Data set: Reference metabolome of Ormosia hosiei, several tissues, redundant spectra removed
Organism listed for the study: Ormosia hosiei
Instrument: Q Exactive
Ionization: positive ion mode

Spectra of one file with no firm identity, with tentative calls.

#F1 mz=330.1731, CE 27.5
major (above 50% of base peak): 69.0342 [C4H5O+], 98.0969 [C6H12N+], 98.9846, 191.1429 [C13H19O+], 209.1535 [C13H21O2+]. moderate (10-50%): 121.1013 [C9H13+], 122.0272 [C3H8NO2S+], 125.0962 [C8H13O+], 173.1325 [C13H17+], 241.1255 [C13H21O2S+ (loss of C3H7NO2)].
Interpretation: Likely formula C16H27NO4S ([M+H]+, ion C16H28NO4S+).

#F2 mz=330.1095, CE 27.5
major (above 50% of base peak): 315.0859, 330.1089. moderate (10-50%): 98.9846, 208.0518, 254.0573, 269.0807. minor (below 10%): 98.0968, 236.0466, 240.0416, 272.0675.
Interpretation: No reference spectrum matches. Ranked ion formulas (unconfirmed): C14H21NO6P+ (90% of fragment height). Under C14H21NO6P+: fragment formulas: 272.0675 C11H15NO5P+, 254.0573 C11H13NO4P+, 240.0416 C10H11NO4P+, 236.0466 C11H11NO3P+, 98.9846 H4O4P+, 98.0968 C6H12N+.

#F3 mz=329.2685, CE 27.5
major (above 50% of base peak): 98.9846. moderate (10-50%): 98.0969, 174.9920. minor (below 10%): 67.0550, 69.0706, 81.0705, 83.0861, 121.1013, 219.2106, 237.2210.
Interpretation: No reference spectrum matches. Formula: undetermined. Low-mass fragments fit 121.1013 C9H13+, 98.0969 C6H12N+, 83.0861 C6H11+, 81.0705 C6H9+.

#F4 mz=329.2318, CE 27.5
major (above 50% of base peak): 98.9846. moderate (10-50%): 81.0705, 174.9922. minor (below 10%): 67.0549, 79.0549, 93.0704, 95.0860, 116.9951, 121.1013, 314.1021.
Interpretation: Tentative composition C18H33O5+. Some main peaks are unassigned, so the spectrum may be mixed.

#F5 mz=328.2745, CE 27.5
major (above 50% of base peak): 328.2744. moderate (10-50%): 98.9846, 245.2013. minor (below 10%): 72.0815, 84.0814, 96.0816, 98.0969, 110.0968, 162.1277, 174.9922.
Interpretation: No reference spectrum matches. Formula: undetermined. Low-mass fragments fit 162.1277 C11H16N+, 110.0968 C7H12N+, 98.0969 C6H12N+, 84.0814 C5H10N+.

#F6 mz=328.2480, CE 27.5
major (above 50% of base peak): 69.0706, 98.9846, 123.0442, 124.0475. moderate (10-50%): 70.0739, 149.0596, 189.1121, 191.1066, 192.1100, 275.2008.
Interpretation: Composition C18H34NO4+; not identified further. Some main peaks are unassigned, so the spectrum may be mixed.

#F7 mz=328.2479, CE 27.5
major (above 50% of base peak): 98.9846. moderate (10-50%): 55.0551 [C4H7+], 67.0550 [C5H7+], 79.0549 [C6H7+], 81.0706 [C6H9+], 91.0547 [C7H7+], 93.0703 [C7H9+], 95.0860 [C7H11+], 107.0858 [C8H11+], 275.2006 [C18H27O2+ (loss of 2 H2O + NH3)].
Interpretation: Likely formula C18H30O4 ([M+NH4]+, ion C18H34NO4+).

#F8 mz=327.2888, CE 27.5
major (above 50% of base peak): 81.0705 [C6H9+], 95.0860 [C7H11+], 98.9845. moderate (10-50%): 67.0550 [C5H7+], 69.0706 [C5H9+], 93.0703 [C7H9+], 107.0858 [C8H11+], 109.1015 [C8H13+], 149.1325 [C11H17+], 309.2781 [C20H37O2+ (loss of H2O)].
Interpretation: Likely formula C20H38O3 ([M+H]+, ion C20H39O3+).
